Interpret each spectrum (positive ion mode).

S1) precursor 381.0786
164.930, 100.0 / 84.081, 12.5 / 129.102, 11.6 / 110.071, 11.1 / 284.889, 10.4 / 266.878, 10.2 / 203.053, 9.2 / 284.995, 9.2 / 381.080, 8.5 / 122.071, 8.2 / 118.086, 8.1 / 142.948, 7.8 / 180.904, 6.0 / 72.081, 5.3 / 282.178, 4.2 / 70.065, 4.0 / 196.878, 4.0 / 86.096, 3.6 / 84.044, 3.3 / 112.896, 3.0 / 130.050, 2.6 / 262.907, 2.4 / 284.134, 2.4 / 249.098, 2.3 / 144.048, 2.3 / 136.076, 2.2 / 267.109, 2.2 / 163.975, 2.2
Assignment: Low-mass fragments fit 129.102 C6H13N2O+, 122.071 C6H8N3+, 118.086 C5H12NO2+, 110.071 C5H8N3+, 84.081 C5H10N+, 72.081 C4H10N+. Formula: undetermined. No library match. It comes off at 0.2 min.

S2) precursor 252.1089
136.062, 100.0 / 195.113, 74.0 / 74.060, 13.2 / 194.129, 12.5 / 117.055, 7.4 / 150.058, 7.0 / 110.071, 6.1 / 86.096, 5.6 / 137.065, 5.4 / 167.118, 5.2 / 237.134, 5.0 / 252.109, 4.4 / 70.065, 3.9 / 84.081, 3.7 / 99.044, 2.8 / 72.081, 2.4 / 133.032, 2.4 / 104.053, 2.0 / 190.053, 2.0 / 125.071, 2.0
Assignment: Tentatively Deoxyadenosine, Nc1ncnc2c1ncn2C1CC(O)C(CO)O1 or a related isomer (C10H13N5O3, [M+H]+). Estimated probability 0.64. It comes off at 0.4 min.
Peak assignments: 74.060 = C3H8NO+ | 110.071 = C5H8N3+ | 117.055 = C5H9O3+ | 136.062 = C5H6N5+ | 252.109 = C10H14N5O3+ (precursor)
Chance of each structure for C10H13N5O3 [M+H]+: Deoxyadenosine, Nc1ncnc2c1ncn2C1CC(O)C(CO)O1 (0.39) | 5'-deoxyadenosine, CC1OC(n2cnc3c(N)ncnc32)C(O)C1O (0.06) | cordycepin, Nc1ncnc2c1ncn2C1OC(CO)CC1O (0.05) | other (0.50)

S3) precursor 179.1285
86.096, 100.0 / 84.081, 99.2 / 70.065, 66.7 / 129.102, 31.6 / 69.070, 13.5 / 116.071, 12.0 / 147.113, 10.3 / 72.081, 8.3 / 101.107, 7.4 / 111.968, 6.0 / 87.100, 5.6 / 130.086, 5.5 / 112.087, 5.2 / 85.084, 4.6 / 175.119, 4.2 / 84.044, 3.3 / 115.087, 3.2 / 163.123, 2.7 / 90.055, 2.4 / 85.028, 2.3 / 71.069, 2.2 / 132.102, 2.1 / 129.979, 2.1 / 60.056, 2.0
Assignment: Low-mass fragments fit 147.113 C6H15N2O2+, 112.087 C5H10N3+, 101.107 C5H13N2+, 86.096 C5H12N+, 84.081 C5H10N+, 72.081 C4H10N+, 70.065 C4H8N+. Candidate ion formulas, none certain: C9H15N4+, score 0.20. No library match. It comes off at 0.4 min.

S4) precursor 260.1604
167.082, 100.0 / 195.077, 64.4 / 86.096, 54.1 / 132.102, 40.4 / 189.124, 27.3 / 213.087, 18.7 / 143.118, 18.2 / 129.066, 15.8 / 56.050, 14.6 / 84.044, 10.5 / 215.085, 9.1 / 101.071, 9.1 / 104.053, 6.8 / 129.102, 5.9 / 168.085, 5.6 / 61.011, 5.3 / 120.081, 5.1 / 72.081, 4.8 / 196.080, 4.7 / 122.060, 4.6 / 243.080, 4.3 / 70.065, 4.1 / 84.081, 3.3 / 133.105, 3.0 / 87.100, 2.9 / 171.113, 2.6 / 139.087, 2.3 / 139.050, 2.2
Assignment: C11H22N3O4+; most likely C11H21N3O4 as [M+H]+. No structure assigned. Class: Carboxylic acids and derivatives. This scan alone may not settle the call. Estimated probability 0.91. It comes off at 0.9 min.
Peak assignments: 56.050 = C3H6N+ | 70.065 = C4H8N+ | 72.081 = C4H10N+ | 84.044 = C4H6NO+ | 86.096 = C5H12N+ | 101.071 = C4H9N2O+ | 120.081 = C8H10N+ | 122.060 = C7H8NO+ | 129.066 = C5H9N2O2+ | 129.102 = C6H13N2O+ | 132.102 = C6H14NO2+ | 143.118 = C7H15N2O+ | 167.082 = C8H11N2O2+ | 189.124 = C8H17N2O3+

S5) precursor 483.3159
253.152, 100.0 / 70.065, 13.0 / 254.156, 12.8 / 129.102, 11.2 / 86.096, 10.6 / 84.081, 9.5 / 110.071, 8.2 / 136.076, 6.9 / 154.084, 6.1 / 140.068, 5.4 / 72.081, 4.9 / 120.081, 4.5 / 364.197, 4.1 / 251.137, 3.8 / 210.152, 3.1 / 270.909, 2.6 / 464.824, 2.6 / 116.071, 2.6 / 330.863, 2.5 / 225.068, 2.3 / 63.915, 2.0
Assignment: Best ion formula, uncertain: C22H44N4NaO6+. Class: Carboxylic acids and derivatives. Estimated probability 0.80. It comes off at 1.1 min.
Peak assignments: 70.065 = C4H8N+ | 72.081 = C4H10N+ | 84.081 = C5H10N+ | 86.096 = C5H12N+ | 110.071 = C5H8N3+ | 120.081 = C8H10N+ | 129.102 = C6H13N2O+ | 136.076 = C8H10NO+ | 140.068 = C5H11NNaO2+ | 154.084 = C6H13NNaO2+ | 253.152 = C11H22N2NaO3+

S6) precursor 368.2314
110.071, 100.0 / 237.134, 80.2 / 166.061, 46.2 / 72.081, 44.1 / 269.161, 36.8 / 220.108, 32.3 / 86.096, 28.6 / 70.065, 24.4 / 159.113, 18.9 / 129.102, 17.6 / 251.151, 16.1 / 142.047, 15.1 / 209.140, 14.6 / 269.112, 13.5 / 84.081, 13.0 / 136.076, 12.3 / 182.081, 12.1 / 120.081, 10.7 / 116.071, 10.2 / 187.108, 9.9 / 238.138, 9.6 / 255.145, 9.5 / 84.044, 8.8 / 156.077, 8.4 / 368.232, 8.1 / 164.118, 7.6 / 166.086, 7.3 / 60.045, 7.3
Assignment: Low-mass fragments fit 164.118 C9H14N3+, 159.113 C7H15N2O2+, 156.077 C6H10N3O2+, 136.076 C8H10NO+, 129.102 C6H13N2O+, 120.081 C8H10N+, 116.071 C5H10NO2+, 110.071 C5H8N3+, 86.096 C5H12N+, 84.081 C5H10N+, 84.044 C4H6NO+, 72.081 C4H10N+, 70.065 C4H8N+, 60.045 C2H6NO+. Formula: undetermined. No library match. It comes off at 1.3 min.

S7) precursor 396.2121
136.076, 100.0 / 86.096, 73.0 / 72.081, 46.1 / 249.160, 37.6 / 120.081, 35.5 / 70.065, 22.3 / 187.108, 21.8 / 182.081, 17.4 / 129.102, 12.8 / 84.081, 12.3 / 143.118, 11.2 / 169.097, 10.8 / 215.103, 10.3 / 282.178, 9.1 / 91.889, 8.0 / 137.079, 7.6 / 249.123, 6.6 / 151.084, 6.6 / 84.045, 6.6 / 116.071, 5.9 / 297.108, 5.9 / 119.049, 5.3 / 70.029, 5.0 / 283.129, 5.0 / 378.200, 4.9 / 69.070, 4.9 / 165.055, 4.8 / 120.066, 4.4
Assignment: Tentatively Leu-Tyr-Thr, CC(C)CC(N)C(=O)NC(Cc1ccc(O)cc1)C(=O)NC(C(=O)O)C(C)O or a related isomer (C19H29N3O6, [M+H]+). Estimated probability 0.51. It comes off at 1.3 min.
Peak assignments: 69.070 = C5H9+ | 70.029 = C3H4NO+ | 70.065 = C4H8N+ | 72.081 = C4H10N+ | 84.045 = C4H6NO+ | 84.081 = C5H10N+ | 86.096 = C5H12N+ | 116.071 = C5H10NO2+ | 119.049 = C8H7O+ | 120.066 = C4H10NO3+ | 120.081 = C8H10N+ | 129.102 = C6H13N2O+ | 136.076 = C8H10NO+ | 143.118 = C7H15N2O+ | 165.055 = C9H9O3+ | 169.097 = C8H13N2O2+ | 182.081 = C9H12NO3+ | 187.108 = C8H15N2O3+ | 215.103 = C9H15N2O4+ | 249.123 = C13H17N2O3+ | 249.160 = C14H21N2O2+ | 283.129 = C13H19N2O5+ | 297.108 = C13H17N2O6+

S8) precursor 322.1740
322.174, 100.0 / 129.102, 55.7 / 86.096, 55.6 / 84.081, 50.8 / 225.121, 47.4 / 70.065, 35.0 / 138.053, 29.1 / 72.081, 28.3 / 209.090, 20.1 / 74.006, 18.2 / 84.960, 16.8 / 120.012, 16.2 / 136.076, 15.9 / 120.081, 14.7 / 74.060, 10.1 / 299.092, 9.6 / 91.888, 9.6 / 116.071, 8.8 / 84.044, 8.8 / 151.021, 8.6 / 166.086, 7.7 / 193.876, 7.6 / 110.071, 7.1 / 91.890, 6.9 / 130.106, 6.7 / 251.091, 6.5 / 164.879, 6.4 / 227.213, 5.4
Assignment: C14H25N3NaO4+; most likely C14H25N3O4 as [M+Na]+. No structure assigned. Estimated probability 0.76. It comes off at 1.6 min.
Peak assignments: 70.065 = C4H8N+ | 72.081 = C4H10N+ | 74.060 = C3H8NO+ | 84.044 = C4H6NO+ | 84.081 = C5H10N+ | 86.096 = C5H12N+ | 110.071 = C5H8N3+ | 116.071 = C5H10NO2+ | 120.081 = C8H10N+ | 129.102 = C6H13N2O+ | 136.076 = C8H10NO+ | 138.053 = C5H9NNaO2+ | 166.086 = C9H12NO2+ | 209.090 = C8H14N2NaO3+ | 225.121 = C9H18N2NaO3+ | 322.174 = C14H25N3NaO4+ (precursor)

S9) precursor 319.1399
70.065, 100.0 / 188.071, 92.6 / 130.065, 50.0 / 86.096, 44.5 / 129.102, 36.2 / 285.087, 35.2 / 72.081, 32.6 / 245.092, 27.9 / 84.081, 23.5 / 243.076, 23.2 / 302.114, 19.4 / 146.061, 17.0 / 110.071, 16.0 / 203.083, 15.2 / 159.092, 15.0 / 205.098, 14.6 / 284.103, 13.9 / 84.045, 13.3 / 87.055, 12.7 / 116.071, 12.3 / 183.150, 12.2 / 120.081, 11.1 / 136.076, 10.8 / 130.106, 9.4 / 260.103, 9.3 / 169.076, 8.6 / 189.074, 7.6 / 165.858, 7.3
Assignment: Likely Asn-Trp, NC(=O)CC(N)C(=O)NC(Cc1c[nH]c2ccccc12)C(=O)O or a close isomer (C15H18N4O4, [M+H]+). Class: Carboxylic acids and derivatives. Estimated probability 0.72. It comes off at 1.7 min.
Peak assignments: 70.065 = C4H8N+ | 72.081 = C4H10N+ | 84.045 = C4H6NO+ | 84.081 = C5H10N+ | 86.096 = C5H12N+ | 87.055 = C3H7N2O+ | 110.071 = C5H8N3+ | 116.071 = C5H10NO2+ | 120.081 = C8H10N+ | 129.102 = C6H13N2O+ | 130.065 = C9H8N+ | 136.076 = C8H10NO+ | 146.061 = C9H8NO+ | 159.092 = C10H11N2+ | 169.076 = C11H9N2+ | 188.071 = C11H10NO2+ | 205.098 = C11H13N2O2+ | 243.076 = C13H11N2O3+ | 245.092 = C13H13N2O3+ | 260.103 = C13H14N3O3+ | 284.103 = C15H14N3O3+ | 302.114 = C15H16N3O4+
Chance of each structure for C15H18N4O4 [M+H]+: Asn-Trp, NC(=O)CC(N)C(=O)NC(Cc1c[nH]c2ccccc12)C(=O)O (0.72) | other (0.28)

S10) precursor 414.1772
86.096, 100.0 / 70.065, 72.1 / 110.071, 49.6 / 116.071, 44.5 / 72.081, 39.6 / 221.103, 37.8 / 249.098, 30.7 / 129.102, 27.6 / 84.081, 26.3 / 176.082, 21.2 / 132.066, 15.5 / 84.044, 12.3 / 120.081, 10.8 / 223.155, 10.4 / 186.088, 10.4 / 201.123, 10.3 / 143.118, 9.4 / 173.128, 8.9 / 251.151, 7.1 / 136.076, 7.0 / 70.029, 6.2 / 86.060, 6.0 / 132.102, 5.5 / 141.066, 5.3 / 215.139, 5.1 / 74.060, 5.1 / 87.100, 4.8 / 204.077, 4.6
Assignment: Best ion formula, uncertain: C20H24N5O5+. Estimated probability 0.65. It comes off at 2.2 min.
Peak assignments: 70.029 = C3H4NO+ | 70.065 = C4H8N+ | 72.081 = C4H10N+ | 74.060 = C3H8NO+ | 84.044 = C4H6NO+ | 84.081 = C5H10N+ | 86.060 = C4H8NO+ | 86.096 = C5H12N+ | 110.071 = C5H8N3+ | 116.071 = C5H10NO2+ | 120.081 = C8H10N+ | 129.102 = C6H13N2O+ | 132.066 = C5H10NO3+ | 132.102 = C6H14NO2+ | 136.076 = C8H10NO+ | 141.066 = C6H9N2O2+ | 143.118 = C7H15N2O+ | 173.128 = C8H17N2O2+ | 176.082 = C9H10N3O+ | 186.088 = C7H12N3O3+ | 201.123 = C9H17N2O3+ | 204.077 = C10H10N3O2+ | 215.139 = C10H19N2O3+ | 221.103 = C10H13N4O2+ | 249.098 = C11H13N4O3+ | 251.151 = C12H19N4O2+

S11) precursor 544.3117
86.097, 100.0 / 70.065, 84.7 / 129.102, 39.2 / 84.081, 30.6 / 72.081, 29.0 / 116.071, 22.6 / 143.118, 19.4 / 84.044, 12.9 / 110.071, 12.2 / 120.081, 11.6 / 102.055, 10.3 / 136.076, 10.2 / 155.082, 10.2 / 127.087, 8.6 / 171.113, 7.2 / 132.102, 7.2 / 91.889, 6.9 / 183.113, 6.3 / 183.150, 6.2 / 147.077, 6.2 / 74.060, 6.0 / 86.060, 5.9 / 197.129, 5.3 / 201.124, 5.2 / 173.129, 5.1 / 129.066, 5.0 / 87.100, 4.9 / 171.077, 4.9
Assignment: Best ion formula, uncertain: C26H43N5NaO6+. Another ion of the same compound would help confirm this. Estimated probability 0.66. It comes off at 2.4 min.
Peak assignments: 70.065 = C4H8N+ | 72.081 = C4H10N+ | 74.060 = C3H8NO+ | 84.044 = C4H6NO+ | 84.081 = C5H10N+ | 86.060 = C4H8NO+ | 86.097 = C5H12N+ | 102.055 = C4H8NO2+ | 110.071 = C5H8N3+ | 116.071 = C5H10NO2+ | 120.081 = C8H10N+ | 127.087 = C6H11N2O+ | 129.066 = C5H9N2O2+ | 129.102 = C6H13N2O+ | 132.102 = C6H14NO2+ | 136.076 = C8H10NO+ | 143.118 = C7H15N2O+ | 147.077 = C5H11N2O3+ | 155.082 = C7H11N2O2+ | 171.077 = C7H11N2O3+ | 171.113 = C8H15N2O2+ | 173.129 = C8H17N2O2+ | 183.113 = C9H15N2O2+ | 183.150 = C10H19N2O+

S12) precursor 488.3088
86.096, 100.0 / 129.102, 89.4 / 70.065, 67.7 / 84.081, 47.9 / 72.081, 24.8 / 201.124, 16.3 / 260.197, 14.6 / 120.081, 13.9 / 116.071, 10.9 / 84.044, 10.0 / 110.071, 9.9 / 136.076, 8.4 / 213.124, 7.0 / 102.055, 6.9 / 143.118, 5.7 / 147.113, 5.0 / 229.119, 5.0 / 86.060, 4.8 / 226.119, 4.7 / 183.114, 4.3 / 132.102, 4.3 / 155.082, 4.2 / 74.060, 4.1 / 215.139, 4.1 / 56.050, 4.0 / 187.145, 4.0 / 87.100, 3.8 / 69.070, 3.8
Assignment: C22H42N5O7+; most likely C22H41N5O7 as [M+H]+. No structure assigned. Class: Polypeptides. Estimated probability 0.84. It comes off at 2.5 min.
Peak assignments: 70.065 = C4H8N+ | 72.081 = C4H10N+ | 74.060 = C3H8NO+ | 84.044 = C4H6NO+ | 84.081 = C5H10N+ | 86.060 = C4H8NO+ | 86.096 = C5H12N+ | 102.055 = C4H8NO2+ | 110.071 = C5H8N3+ | 116.071 = C5H10NO2+ | 120.081 = C8H10N+ | 129.102 = C6H13N2O+ | 132.102 = C6H14NO2+ | 136.076 = C8H10NO+ | 143.118 = C7H15N2O+ | 147.113 = C6H15N2O2+ | 155.082 = C7H11N2O2+ | 183.114 = C9H15N2O2+ | 201.124 = C9H17N2O3+ | 213.124 = C10H17N2O3+ | 215.139 = C10H19N2O3+ | 226.119 = C10H16N3O3+ | 229.119 = C10H17N2O4+ | 260.197 = C12H26N3O3+

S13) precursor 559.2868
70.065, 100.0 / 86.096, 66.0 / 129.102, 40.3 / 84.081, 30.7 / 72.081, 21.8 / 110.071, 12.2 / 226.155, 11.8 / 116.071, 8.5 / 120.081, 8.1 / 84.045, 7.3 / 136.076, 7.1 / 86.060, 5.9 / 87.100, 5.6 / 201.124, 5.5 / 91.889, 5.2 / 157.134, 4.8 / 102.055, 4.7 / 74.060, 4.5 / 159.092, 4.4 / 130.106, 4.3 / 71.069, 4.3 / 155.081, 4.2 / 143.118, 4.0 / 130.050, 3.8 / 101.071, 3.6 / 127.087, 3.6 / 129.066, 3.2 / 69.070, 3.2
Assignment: Low-mass fragments fit 136.076 C8H10NO+, 129.102 C6H13N2O+, 120.081 C8H10N+, 116.071 C5H10NO2+, 110.071 C5H8N3+, 86.096 C5H12N+, 86.060 C4H8NO+, 84.081 C5H10N+, 84.045 C4H6NO+, 72.081 C4H10N+, 70.065 C4H8N+. Candidate ion formulas, none certain: C27H39N6O7+, score 0.09. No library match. It comes off at 2.5 min.

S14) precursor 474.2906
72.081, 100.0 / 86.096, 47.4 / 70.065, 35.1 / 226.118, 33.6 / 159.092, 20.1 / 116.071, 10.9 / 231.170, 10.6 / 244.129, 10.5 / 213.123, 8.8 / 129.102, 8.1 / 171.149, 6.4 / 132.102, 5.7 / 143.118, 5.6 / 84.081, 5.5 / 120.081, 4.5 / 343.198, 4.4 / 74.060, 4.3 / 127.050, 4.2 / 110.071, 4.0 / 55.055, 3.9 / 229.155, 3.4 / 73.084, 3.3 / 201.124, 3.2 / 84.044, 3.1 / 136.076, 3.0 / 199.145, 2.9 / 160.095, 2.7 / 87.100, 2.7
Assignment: Low-mass fragments fit 171.149 C9H19N2O+, 159.092 C10H11N2+, 143.118 C7H15N2O+, 132.102 C6H14NO2+, 129.102 C6H13N2O+, 116.071 C5H10NO2+, 86.096 C5H12N+, 84.081 C5H10N+, 72.081 C4H10N+, 70.065 C4H8N+. Formula: undetermined. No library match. It comes off at 2.5 min.

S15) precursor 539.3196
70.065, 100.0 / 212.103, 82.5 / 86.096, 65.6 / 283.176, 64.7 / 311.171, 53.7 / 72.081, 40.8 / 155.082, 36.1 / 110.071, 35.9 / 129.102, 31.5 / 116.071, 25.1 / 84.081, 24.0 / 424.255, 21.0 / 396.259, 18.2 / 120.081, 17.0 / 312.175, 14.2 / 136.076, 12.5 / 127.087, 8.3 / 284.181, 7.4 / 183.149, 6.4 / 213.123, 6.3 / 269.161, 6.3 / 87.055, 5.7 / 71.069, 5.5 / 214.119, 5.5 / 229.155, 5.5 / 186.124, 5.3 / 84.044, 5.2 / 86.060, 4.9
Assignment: Best ion formula, uncertain: C25H43N6O7+. Another ion of the same compound would help confirm this. Estimated probability 0.67. It comes off at 2.6 min.
Peak assignments: 70.065 = C4H8N+ | 72.081 = C4H10N+ | 84.044 = C4H6NO+ | 84.081 = C5H10N+ | 86.060 = C4H8NO+ | 86.096 = C5H12N+ | 87.055 = C3H7N2O+ | 110.071 = C5H8N3+ | 116.071 = C5H10NO2+ | 120.081 = C8H10N+ | 127.087 = C6H11N2O+ | 129.102 = C6H13N2O+ | 136.076 = C8H10NO+ | 155.082 = C7H11N2O2+ | 183.149 = C10H19N2O+ | 186.124 = C8H16N3O2+ | 212.103 = C9H14N3O3+ | 213.123 = C10H17N2O3+ | 214.119 = C9H16N3O3+ | 229.155 = C11H21N2O3+ | 269.161 = C12H21N4O3+ | 311.171 = C14H23N4O4+ | 396.259 = C19H34N5O4+ | 424.255 = C20H34N5O5+

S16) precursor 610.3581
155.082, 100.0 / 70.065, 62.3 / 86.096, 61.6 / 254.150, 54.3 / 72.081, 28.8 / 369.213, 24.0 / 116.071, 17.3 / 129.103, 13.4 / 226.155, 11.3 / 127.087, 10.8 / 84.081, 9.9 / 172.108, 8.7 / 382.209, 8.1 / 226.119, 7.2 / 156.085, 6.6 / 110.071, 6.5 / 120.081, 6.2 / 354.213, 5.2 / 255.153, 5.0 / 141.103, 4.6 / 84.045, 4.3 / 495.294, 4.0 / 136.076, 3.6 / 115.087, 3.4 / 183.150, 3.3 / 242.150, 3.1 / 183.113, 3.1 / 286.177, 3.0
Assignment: Low-mass fragments fit 172.108 C7H14N3O2+, 155.082 C7H11N2O2+, 129.103 C6H13N2O+, 127.087 C6H11N2O+, 120.081 C8H10N+, 116.071 C5H10NO2+, 110.071 C5H8N3+, 86.096 C5H12N+, 84.081 C5H10N+, 72.081 C4H10N+, 70.065 C4H8N+. Formula: undetermined. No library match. It comes off at 2.8 min.

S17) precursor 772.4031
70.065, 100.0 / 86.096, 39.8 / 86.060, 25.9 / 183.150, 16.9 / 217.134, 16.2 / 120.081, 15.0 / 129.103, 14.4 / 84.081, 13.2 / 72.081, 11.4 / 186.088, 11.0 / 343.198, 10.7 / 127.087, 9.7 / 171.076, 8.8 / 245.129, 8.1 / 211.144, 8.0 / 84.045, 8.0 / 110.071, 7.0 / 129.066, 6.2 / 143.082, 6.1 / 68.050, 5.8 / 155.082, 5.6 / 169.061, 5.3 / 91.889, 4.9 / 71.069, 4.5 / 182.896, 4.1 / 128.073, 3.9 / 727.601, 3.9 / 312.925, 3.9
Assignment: Best ion formula, uncertain: C41H54N7O8+. Estimated probability 0.57. It comes off at 2.8 min.
Peak assignments: 68.050 = C4H6N+ | 70.065 = C4H8N+ | 72.081 = C4H10N+ | 84.045 = C4H6NO+ | 84.081 = C5H10N+ | 86.060 = C4H8NO+ | 86.096 = C5H12N+ | 110.071 = C5H8N3+ | 120.081 = C8H10N+ | 127.087 = C6H11N2O+ | 129.066 = C5H9N2O2+ | 129.103 = C6H13N2O+ | 143.082 = C6H11N2O2+ | 155.082 = C7H11N2O2+ | 169.061 = C7H9N2O3+ | 171.076 = C7H11N2O3+ | 183.150 = C10H19N2O+ | 186.088 = C7H12N3O3+ | 211.144 = C11H19N2O2+ | 217.134 = C13H17N2O+ | 245.129 = C14H17N2O2+ | 343.198 = C15H27N4O5+

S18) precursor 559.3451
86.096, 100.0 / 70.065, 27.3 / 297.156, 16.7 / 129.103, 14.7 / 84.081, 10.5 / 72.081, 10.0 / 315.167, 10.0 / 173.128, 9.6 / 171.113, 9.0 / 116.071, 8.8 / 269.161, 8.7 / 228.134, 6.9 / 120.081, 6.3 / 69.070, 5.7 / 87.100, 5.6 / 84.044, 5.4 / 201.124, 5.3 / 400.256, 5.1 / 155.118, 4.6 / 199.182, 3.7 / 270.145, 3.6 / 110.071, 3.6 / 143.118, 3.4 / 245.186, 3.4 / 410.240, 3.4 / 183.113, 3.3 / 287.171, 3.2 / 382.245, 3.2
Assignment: C25H47N6O8+; most likely C25H46N6O8 as [M+H]+. No structure assigned. Estimated probability 0.90. It comes off at 2.8 min.
Peak assignments: 69.070 = C5H9+ | 70.065 = C4H8N+ | 72.081 = C4H10N+ | 84.044 = C4H6NO+ | 84.081 = C5H10N+ | 86.096 = C5H12N+ | 116.071 = C5H10NO2+ | 120.081 = C8H10N+ | 129.103 = C6H13N2O+ | 155.118 = C8H15N2O+ | 171.113 = C8H15N2O2+ | 173.128 = C8H17N2O2+ | 201.124 = C9H17N2O3+ | 228.134 = C10H18N3O3+ | 269.161 = C12H21N4O3+ | 297.156 = C13H21N4O4+ | 315.167 = C13H23N4O5+ | 400.256 = C18H34N5O5+

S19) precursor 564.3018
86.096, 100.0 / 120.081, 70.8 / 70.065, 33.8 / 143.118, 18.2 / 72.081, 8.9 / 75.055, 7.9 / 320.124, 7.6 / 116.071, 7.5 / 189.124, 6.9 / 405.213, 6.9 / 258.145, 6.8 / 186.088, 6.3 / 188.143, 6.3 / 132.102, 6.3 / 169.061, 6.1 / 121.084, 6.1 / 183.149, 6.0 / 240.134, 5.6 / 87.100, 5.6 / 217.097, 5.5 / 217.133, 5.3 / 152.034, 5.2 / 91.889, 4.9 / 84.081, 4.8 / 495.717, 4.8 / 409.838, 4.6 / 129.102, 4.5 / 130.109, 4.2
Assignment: Low-mass fragments fit 169.061 C7H9N2O3+, 143.118 C7H15N2O+, 132.102 C6H14NO2+, 120.081 C8H10N+, 116.071 C5H10NO2+, 86.096 C5H12N+, 75.055 C2H7N2O+, 72.081 C4H10N+, 70.065 C4H8N+. Formula: undetermined. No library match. It comes off at 3.0 min.

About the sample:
Sample origin: Parabacteroides merdae
MS platform: Q Exactive
Preparation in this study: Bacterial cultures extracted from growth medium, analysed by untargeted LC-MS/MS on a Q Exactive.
Sample metadata: material: bacterial culture; strain: G000433955 | Parabacteroides merdae CL03T12C32; time: 72 h; treatment: no bile acids (control)
Study: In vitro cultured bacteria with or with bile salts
